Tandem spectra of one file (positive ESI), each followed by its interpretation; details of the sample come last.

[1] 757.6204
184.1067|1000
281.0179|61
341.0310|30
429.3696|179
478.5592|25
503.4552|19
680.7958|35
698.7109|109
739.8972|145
Ion formula probably C43H86N2O6P+. A better scan would help confirm this. Much of the strong signal is not assigned to this ion. Observed at 3325 s.

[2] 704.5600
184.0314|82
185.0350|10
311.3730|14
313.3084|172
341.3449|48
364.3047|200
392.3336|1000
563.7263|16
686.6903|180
Ion formula C39H79NO7P+; adduct and structure open. A better scan would help confirm this. Observed at 3604 s.

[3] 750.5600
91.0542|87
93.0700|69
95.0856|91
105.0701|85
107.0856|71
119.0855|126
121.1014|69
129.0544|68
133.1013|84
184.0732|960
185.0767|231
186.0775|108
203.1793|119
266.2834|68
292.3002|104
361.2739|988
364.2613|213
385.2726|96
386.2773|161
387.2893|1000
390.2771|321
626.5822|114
Small ions: 133.1013 C10H13+, 121.1014 C9H13+, 119.0855 C9H11+, 107.0856 C8H11+, 105.0701 C8H9+, 95.0856 C7H11+, 93.0700 C7H9+, 91.0542 C7H7+. Observed at 3554 s.

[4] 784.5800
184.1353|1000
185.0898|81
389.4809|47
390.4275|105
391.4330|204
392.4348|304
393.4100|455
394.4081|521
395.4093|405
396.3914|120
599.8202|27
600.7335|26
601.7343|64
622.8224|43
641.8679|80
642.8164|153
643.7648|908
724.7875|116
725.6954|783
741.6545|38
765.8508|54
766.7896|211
Ion formula probably C42H84NNaO8P+. This ion alone may not settle the call. Observed at 3595 s.

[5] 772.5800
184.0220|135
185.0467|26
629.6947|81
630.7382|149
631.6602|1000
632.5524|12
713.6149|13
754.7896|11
Ion formula C43H83NO8P+; adduct and structure open. A better scan would help confirm this. Much of the strong signal is not assigned to this ion. Observed at 3446 s.

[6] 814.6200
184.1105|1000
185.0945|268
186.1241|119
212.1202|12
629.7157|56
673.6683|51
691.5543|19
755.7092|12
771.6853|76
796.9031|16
Ion formula probably C49H84NO8+. A better scan would help confirm this. Observed at 3412 s.

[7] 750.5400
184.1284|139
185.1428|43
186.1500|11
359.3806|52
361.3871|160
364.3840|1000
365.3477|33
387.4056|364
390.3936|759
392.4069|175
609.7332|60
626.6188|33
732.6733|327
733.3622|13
Ion formula C43H77NO7P+; adduct and structure open. A better scan would help confirm this. Much of the strong signal is not assigned to this ion. Observed at 3371 s.

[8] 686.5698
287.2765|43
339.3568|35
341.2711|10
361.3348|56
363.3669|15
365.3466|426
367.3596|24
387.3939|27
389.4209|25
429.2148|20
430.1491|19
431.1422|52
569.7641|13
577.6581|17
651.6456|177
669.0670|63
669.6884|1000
Ion formula probably C43H76NO5+. A better scan would help confirm this. Much of the strong signal is not assigned to this ion. Observed at 3561 s.

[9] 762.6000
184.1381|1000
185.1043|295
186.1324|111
Likely the lipid PC 34:0 (C42H84NO8P, [M+H]+). Observed at 3344 s.

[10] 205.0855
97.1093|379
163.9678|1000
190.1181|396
Ion formula probably C12H13O3+. Observed at 3575 s.

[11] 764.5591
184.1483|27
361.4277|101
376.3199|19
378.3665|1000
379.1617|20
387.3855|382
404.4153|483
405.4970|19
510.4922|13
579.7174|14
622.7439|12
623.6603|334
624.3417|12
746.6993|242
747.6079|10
Ion formula C44H79NO7P+; adduct and structure open. A better scan would help confirm this. Much of the strong signal is not assigned to this ion. Observed at 3413 s.

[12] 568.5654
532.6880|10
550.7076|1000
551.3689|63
Ion formula C36H74NO3+; adduct and structure open. Much of the strong signal is not assigned to this ion. Observed at 3560 s.

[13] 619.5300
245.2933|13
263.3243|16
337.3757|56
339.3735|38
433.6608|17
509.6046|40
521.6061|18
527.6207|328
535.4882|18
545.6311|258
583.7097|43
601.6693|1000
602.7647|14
Ion formula C39H71O5+; adduct and structure open. A better scan would help confirm this. Much of the strong signal is not assigned to this ion. Observed at 3556 s.

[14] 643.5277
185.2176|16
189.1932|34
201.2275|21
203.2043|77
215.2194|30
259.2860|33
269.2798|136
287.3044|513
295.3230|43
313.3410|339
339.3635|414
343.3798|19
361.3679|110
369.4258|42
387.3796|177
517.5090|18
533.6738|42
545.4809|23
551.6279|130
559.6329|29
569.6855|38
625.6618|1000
Ion formula C41H71O5+; adduct and structure open. A better scan would help confirm this. Much of the strong signal is not assigned to this ion. Observed at 3525 s.

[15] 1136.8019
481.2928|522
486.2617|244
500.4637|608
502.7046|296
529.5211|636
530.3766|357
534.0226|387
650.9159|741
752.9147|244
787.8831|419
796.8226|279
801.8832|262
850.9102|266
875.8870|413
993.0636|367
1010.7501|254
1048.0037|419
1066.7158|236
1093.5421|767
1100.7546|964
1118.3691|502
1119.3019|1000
Unassigned. Observed at 3584 s.

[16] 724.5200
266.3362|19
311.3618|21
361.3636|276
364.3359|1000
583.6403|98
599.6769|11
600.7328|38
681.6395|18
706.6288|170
Ion formula probably C39H76NNaO7P+. This ion alone may not settle the call. Observed at 3539 s.

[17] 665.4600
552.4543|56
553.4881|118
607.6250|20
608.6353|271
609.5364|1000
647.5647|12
Ion formula probably C42H64O4P+. The selected precursor is its M+2 isotope peak. Observed at 3552 s.

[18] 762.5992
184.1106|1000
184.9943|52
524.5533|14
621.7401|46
Ion formula probably C42H85NO8P+. Observed at 3596 s.
Peak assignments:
- m/z 184.1106 C6H19NO3P+

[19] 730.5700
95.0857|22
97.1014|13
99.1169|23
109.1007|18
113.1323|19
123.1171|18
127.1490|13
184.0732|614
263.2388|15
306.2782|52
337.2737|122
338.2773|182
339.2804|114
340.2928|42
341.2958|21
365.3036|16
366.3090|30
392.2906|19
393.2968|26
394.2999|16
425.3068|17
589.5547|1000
Ion formula probably C41H81NO7P+. A better scan would help confirm this. Observed at 3516 s.
Peak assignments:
- m/z 184.0732 C5H15NO4P+
- m/z 306.2782 C20H36NO+
- m/z 337.2737 C21H37O3+
- m/z 589.5547 C39H73O3+

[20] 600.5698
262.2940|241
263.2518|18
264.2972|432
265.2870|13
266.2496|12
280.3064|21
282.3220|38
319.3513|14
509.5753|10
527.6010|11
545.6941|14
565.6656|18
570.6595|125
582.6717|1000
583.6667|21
Ion formula C40H74NO2+; adduct and structure open. A better scan would help confirm this. Much of the strong signal is not assigned to this ion. Observed at 3546 s.

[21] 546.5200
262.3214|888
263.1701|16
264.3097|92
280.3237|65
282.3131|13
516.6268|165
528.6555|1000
Ion formula C36H68NO2+; adduct and structure open. A better scan would help confirm this. Much of the strong signal is not assigned to this ion. Observed at 3375 s.

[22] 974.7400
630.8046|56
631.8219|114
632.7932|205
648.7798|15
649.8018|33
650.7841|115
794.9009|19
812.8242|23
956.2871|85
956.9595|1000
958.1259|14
Ion formula probably C54H102NO13+. The selected precursor is its M+2 isotope peak. Observed at 3573 s.

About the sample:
Source: Mus musculus; MERS coronavirus
Mass spectrometer: LTQ Orbitrap Velos
Method: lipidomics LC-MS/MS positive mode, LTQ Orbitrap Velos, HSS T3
Material: lung
Strain: C57BL/6J-hDPP4
Treatment: icMERS-CoV MA1 infection, 5x10^6 pfu
Dose: 5x10^6 pfu
Time: day 7
Title: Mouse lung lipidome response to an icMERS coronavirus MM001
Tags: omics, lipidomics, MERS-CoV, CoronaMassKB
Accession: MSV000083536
